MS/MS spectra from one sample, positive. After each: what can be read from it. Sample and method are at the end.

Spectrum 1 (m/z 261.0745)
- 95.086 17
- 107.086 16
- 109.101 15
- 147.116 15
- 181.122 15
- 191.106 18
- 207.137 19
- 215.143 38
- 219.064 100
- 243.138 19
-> Ion formula probably C14H13O5+. Retention time: 8.1 min.

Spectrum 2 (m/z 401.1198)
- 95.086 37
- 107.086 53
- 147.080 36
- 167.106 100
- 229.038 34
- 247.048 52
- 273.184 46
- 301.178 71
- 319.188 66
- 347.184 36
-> Low-mass fragments fit 107.086 C8H11+, 95.086 C7H11+. Formula: undetermined. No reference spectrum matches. Retention time: 8.1 min.

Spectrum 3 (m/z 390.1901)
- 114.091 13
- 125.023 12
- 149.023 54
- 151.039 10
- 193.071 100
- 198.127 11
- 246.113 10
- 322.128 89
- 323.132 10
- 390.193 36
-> Likely Roquefortine C, C=CC(C)(C)C12CC3C(O)=NC(=Cc4cnc[nH]4)C(=O)N3C1Nc1ccccc12 (C22H23N5O2, [M+H]+). Retention time: 8.1 min.
Annotated peaks: 114.091 C6H12NO+; 193.071 C8H9N4O2+ loss of C14H15N; 198.127 C14H16N+ loss of C8H8N4O2; 322.128 C17H16N5O2+ (*C12CC3C(O)=NC(=Cc4cnc[nH]4)C(=O)N3C1Nc1ccccc12); 390.193 C22H24N5O2+ precursor
Ranked candidates for C22H23N5O2 [M+H]+: 0.82 Roquefortine C, C=CC(C)(C)C12CC3C(O)=NC(=Cc4cnc[nH]4)C(=O)N3C1Nc1ccccc12; 0.18 none of these

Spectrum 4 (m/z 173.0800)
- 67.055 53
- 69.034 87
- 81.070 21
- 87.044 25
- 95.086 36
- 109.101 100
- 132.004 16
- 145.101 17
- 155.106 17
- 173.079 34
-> Composition C8H13O4+; not identified further. Retention time: 8.2 min.
Annotated peaks: 67.055 C5H7+ loss of C3H6O4; 69.034 C4H5O+ loss of C4H8O3; 81.070 C6H9+ loss of C2H4O4; 87.044 C4H7O2+ loss of C4H6O2; 95.086 C7H11+ loss of CH2O4; 173.079 C8H13O4+ precursor

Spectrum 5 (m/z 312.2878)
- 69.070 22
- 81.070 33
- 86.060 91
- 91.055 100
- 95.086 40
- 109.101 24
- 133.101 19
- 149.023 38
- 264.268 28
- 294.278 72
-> Tentatively the lipid SPB 19:2;O2 (C19H37NO2, [M+H]+). Retention time: 8.2 min.
Annotated peaks: 69.070 C5H9+; 81.070 C6H9+; 86.060 C4H8NO+; 91.055 C7H7+; 95.086 C7H11+; 109.101 C8H13+; 133.101 C10H13+ loss of C9H25NO2; 264.268 C18H34N+ loss of CH4O2; 294.278 C19H36NO+ loss of H2O

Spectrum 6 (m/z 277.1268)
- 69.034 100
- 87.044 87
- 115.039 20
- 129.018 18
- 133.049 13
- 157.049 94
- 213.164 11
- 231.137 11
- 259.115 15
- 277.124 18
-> Likely Triethyl citrate, CCOC(=O)CC(O)(CC(=O)OCC)C(=O)OCC (C12H20O7, [M+H]+). Class: Carboxylic acids and derivatives. Retention time: 8.2 min.
Annotated peaks: 69.034 C4H5O+; 87.044 C4H7O2+ (*CC(=O)OCC); 115.039 C5H7O3+ loss of C7H14O4; 129.018 C5H5O4+ loss of C7H16O3; 133.049 C5H9O4+ loss of C7H12O3; 157.049 C7H9O4+ loss of C5H12O3
Ranked candidates for C12H20O7 [M+H]+: 0.79 Triethyl citrate, CCOC(=O)CC(O)(CC(=O)OCC)C(=O)OCC; 0.06 3R-[3R-(3R-Hydroxybutyryloxy)-butyryloxy)buteric acid, CC(O)CC(=O)OC(C)CC(=O)OC(C)CC(=O)O; 0.15 none of these

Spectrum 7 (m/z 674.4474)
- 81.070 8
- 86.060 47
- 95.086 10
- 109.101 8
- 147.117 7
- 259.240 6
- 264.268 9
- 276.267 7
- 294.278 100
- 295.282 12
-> Low-mass fragments fit 147.117 C11H15+, 109.101 C8H13+, 95.086 C7H11+, 86.060 C4H8NO+, 81.070 C6H9+. Formula candidates: C35H64NO11+ (score 0.09, explains 90%). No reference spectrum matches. Retention time: 8.2 min.

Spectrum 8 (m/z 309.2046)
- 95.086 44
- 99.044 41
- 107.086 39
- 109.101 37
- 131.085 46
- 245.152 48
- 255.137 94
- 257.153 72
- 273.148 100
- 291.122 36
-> Ion formula probably C18H29O4+. Retention time: 8.2 min.
Annotated peaks: 95.086 C7H11+; 99.044 C5H7O2+; 107.086 C8H11+; 109.101 C8H13+; 131.085 C10H11+ loss of C8H18O4; 245.152 C16H21O2+ loss of C2H8O2; 257.153 C17H21O2+ loss of CH8O2

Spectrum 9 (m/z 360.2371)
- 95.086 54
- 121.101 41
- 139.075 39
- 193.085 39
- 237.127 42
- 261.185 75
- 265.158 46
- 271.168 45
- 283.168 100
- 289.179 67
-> Ion formula probably C18H34NO6+. This spectrum alone may not be enough to confirm it. Retention time: 8.2 min.
Annotated peaks: 95.086 C7H11+; 121.101 C9H13+; 139.075 C8H11O2+; 193.085 C11H13O3+ loss of C7H21NO3; 261.185 C17H25O2+ loss of CH9NO4; 271.168 C18H23O2+ loss of H11NO4; 289.179 C18H25O3+ loss of H9NO3

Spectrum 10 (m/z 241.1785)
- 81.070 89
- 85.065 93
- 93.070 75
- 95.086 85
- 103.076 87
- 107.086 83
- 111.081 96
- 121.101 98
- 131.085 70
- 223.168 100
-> Ion C14H25O3+, likely [M+H]+ of C14H24O3; structure open. Retention time: 8.2 min.
Annotated peaks: 81.070 C6H9+ loss of C8H16O3; 85.065 C5H9O+ loss of C9H16O2; 93.070 C7H9+ loss of C7H16O3; 95.086 C7H11+ loss of C7H14O3; 103.076 C5H11O2+ loss of C9H14O; 107.086 C8H11+ loss of C6H14O3; 111.081 C7H11O+ loss of C7H14O2; 121.101 C9H13+ loss of C5H12O3; 131.085 C10H11+ loss of C4H14O3

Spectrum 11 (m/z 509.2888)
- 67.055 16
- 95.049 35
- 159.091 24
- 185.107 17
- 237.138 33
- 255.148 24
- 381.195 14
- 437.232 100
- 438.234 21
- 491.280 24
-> Ion formula probably C32H37N4O2+. Retention time: 8.3 min.
Annotated peaks: 67.055 C5H7+; 95.049 C6H7O+; 159.091 C10H11N2+; 185.107 C12H13N2+; 237.138 C16H17N2+; 255.148 C16H19N2O+; 381.195 C26H25N2O+ loss of C6H12N2O; 437.232 C28H29N4O+ loss of C4H8O; 491.280 C32H35N4O+ loss of H2O

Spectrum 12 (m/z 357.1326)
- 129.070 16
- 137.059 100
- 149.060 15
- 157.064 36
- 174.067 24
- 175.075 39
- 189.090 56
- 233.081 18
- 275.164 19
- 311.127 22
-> Ion C20H21O6+, likely [M+H]+ of C20H20O6; structure open. Retention time: 8.3 min.
Annotated peaks: 129.070 C10H9+; 137.059 C8H9O2+; 149.060 C9H9O2+; 157.064 C11H9O+; 174.067 C11H10O2+•; 175.075 C11H11O2+ loss of C9H10O4; 189.090 C12H13O2+ loss of C8H8O4; 233.081 C13H13O4+ loss of C7H8O2; 311.127 C19H19O4+ loss of CH2O2
Ranked candidates: 0.45 Conidendrin, COc1cc(C2c3cc(O)c(OC)cc3CC3C(=O)OCC32)ccc1O as [M+H]+; 0.26 Nortrachelogenin, COc1cc(CC2COC(=O)C2(O)Cc2ccc(O)c(OC)c2)ccc1O as [M+H-H2O]+; 0.08 3,4-bis[(4-hydroxy-3-methoxyphenyl)methyl]-2H-furan-5-one, COc1cc(CC2=C(Cc3ccc(O)c(OC)c3)C(=O)OC2)ccc1O as [M+H]+; 0.21 none of these

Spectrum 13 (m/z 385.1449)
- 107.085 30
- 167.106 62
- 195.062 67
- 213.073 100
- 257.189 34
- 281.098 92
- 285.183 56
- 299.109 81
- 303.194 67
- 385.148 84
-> Ion formula probably C16H26NaO9+. Retention time: 8.3 min.
Annotated peaks: 107.085 C8H11+; 167.106 C10H15O2+; 195.062 C8H12NaO4+ loss of C8H14O5; 213.073 C8H14NaO5+ loss of C8H12O4; 281.098 C12H18NaO6+ loss of C4H8O3; 299.109 C12H20NaO7+ loss of C4H6O2; 385.148 C16H26NaO9+ precursor

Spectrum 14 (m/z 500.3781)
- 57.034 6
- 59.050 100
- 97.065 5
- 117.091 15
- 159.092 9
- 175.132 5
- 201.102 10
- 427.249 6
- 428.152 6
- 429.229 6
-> Likely PPG (8), CC(O)COC(C)COC(C)COC(C)COC(C)COC(C)COC(C)COC(C)CO (C24H50O9, [M+NH4]+). Class: Organooxygen compounds. Retention time: 8.4 min.
Annotated peaks: 57.034 C3H5O+; 59.050 C3H7O+; 97.065 C6H9O+; 117.091 C6H13O2+; 175.132 C9H19O3+
Ranked candidates for C24H50O9 [M+NH4]+: 0.75 PPG (8), CC(O)COC(C)COC(C)COC(C)COC(C)COC(C)COC(C)COC(C)CO; 0.25 none of these

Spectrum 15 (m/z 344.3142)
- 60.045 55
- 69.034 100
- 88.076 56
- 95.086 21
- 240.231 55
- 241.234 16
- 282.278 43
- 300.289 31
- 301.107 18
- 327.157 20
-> Ion C20H42NO3+, likely [M+H]+ of C20H41NO3; structure open. Retention time: 8.4 min.
Annotated peaks: 60.045 C2H6NO+; 69.034 C4H5O+; 88.076 C4H10NO+; 95.086 C7H11+; 240.231 C15H30NO+ loss of C5H12O2; 282.278 C18H36NO+ loss of C2H6O2; 300.289 C18H38NO2+ loss of C2H4O

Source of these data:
Listed for the study as a whole: Bacteria, Fungi
MS platform: Q Exactive Plus
Study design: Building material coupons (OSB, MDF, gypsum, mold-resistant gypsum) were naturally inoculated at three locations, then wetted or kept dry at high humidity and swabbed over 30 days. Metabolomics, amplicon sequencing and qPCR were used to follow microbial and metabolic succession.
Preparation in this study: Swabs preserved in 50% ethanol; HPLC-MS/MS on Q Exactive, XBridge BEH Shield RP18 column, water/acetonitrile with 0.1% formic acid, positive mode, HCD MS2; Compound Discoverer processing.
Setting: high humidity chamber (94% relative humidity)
Material: building material coupon swab
Project: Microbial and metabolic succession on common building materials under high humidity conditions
Keywords: metabolomics, built environment
Repository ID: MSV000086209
